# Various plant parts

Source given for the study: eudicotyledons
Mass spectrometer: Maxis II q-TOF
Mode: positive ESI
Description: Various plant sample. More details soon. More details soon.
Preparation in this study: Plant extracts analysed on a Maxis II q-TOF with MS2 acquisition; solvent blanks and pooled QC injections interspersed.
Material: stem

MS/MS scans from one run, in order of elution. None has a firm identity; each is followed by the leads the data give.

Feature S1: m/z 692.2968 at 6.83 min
105.033 999
106.036 260
157.101 136 C12H13+
251.175 195
297.179 221
298.191 161
299.185 136
612.311 294
613.324 217
690.346 125
Assignment: Ion formula probably C36H47NNaO11+. This ion alone may not settle the call. Confidence 0.56.

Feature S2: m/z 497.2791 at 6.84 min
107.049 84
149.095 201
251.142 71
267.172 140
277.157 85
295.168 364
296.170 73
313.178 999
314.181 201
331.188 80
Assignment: Candidate ion formulas, none certain: C30H42O4P+, score 0.75. Under C30H42O4P+: assigned ions: 149.095 C10H13O+, 107.049 C7H7O+.

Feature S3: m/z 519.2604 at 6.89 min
335.165 110 C15H27O8+ loss of C13H12O
353.171 999 C22H25O4+ loss of C6H14O5
354.173 238
Assignment: Ion formula probably C28H39O9+. A better scan would help confirm this. Confidence 0.73.
